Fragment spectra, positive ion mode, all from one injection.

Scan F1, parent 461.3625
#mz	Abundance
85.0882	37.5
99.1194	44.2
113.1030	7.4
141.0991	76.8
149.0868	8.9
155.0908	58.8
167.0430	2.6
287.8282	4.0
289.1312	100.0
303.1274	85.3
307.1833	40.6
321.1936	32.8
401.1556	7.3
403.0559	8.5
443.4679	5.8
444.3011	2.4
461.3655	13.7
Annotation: Tentative composition C29H49O4+. This scan alone may not settle the call. Some main peaks are unassigned, so the spectrum may be mixed. Retention time: 1959 s.

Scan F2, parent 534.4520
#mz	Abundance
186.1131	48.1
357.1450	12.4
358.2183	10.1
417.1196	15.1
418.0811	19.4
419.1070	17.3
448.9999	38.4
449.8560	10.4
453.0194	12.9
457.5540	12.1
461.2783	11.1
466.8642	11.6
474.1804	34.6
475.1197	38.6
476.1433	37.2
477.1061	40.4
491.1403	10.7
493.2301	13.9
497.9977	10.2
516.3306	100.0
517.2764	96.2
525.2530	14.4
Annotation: Tentative composition C33H60NO4+. This scan alone may not settle the call. Some main peaks are unassigned, so the spectrum may be mixed. Retention time: 2008 s.

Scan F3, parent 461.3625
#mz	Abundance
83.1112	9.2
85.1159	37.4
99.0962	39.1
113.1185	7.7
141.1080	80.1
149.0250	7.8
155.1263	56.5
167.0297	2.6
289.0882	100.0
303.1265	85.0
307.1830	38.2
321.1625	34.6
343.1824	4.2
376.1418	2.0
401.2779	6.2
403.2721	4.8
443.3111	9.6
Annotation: Tentative composition C29H49O4+. This scan alone may not settle the call. Some main peaks are unassigned, so the spectrum may be mixed. Retention time: 1980 s.

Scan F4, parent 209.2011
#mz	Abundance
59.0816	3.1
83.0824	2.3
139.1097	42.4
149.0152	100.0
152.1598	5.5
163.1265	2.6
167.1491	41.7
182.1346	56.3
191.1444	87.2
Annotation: Tentative composition C13H25N2+. This scan alone may not settle the call. Some main peaks are unassigned, so the spectrum may be mixed. Retention time: 1997 s.

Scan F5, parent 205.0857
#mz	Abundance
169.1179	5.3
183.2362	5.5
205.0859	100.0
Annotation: Ion formula C12H13O3+; adduct and structure open. This scan alone may not settle the call. Retention time: 2031 s.

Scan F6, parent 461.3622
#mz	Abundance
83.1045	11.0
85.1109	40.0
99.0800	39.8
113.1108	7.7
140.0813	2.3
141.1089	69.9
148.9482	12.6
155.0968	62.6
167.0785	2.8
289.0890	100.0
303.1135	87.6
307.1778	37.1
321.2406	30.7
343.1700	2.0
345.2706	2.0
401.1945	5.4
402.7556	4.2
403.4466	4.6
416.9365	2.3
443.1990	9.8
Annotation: Tentative composition C29H49O4+. Some main peaks are unassigned, so the spectrum may be mixed. Retention time: 2021 s.

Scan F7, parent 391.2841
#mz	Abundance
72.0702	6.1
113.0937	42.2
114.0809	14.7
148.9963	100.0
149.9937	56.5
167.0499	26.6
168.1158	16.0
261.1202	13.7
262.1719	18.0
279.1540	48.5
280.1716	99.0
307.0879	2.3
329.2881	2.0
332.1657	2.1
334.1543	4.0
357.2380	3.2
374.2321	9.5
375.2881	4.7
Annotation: Tentative composition C24H39O4+. Some main peaks are unassigned, so the spectrum may be mixed. Retention time: 1960 s.

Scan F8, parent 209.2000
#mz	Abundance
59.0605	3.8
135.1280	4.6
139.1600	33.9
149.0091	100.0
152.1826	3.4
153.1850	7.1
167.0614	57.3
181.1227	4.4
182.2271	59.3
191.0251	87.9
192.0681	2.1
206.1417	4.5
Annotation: Tentative composition C13H25N2+. This scan alone may not settle the call. Some main peaks are unassigned, so the spectrum may be mixed. Retention time: 2007 s.

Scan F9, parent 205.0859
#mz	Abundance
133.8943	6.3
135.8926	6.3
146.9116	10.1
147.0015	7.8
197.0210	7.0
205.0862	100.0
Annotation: Tentative composition C12H13O3+. This scan alone may not settle the call. Retention time: 1968 s.

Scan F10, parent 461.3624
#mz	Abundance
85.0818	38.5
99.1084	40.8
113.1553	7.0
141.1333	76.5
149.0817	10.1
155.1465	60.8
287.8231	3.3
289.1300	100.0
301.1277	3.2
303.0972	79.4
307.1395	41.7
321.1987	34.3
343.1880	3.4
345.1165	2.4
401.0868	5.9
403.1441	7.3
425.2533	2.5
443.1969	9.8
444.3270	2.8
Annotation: Tentative composition C29H49O4+. Another ion of the same compound would help confirm this. Some main peaks are unassigned, so the spectrum may be mixed. Retention time: 2011 s.

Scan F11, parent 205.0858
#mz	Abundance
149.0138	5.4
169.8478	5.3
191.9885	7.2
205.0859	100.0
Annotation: Tentative composition C12H13O3+. Retention time: 1978 s.

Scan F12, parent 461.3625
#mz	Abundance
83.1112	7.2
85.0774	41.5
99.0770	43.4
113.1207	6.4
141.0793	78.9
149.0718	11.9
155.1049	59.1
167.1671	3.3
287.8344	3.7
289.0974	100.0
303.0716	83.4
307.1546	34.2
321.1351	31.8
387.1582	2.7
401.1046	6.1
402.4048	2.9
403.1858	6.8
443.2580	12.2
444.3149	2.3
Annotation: Tentative composition C29H49O4+. This scan alone may not settle the call. Some main peaks are unassigned, so the spectrum may be mixed. Retention time: 1969 s.

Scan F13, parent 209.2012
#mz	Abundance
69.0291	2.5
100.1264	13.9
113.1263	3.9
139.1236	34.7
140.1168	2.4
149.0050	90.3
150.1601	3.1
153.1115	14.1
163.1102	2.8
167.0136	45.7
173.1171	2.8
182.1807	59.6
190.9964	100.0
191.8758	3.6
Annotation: Tentative composition C13H25N2+. This scan alone may not settle the call. Some main peaks are unassigned, so the spectrum may be mixed. Retention time: 2017 s.

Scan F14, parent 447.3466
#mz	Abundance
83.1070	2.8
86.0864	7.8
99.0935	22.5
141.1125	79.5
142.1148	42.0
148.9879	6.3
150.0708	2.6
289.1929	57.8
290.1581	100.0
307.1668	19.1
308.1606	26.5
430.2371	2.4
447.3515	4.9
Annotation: Tentative composition C28H47O4+. This scan alone may not settle the call. Some main peaks are unassigned, so the spectrum may be mixed. Retention time: 2014 s.

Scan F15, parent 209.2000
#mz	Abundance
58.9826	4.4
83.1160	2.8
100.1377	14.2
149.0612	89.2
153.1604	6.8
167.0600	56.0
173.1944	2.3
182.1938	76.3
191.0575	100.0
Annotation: Reads as siloxane background ion. This scan alone may not settle the call. Retention time: 2038 s.

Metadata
Instrument: LTQ Velos ETD
Method: LC-MS/MS lipidomics, positive mode
Run type: pooled QC
Project: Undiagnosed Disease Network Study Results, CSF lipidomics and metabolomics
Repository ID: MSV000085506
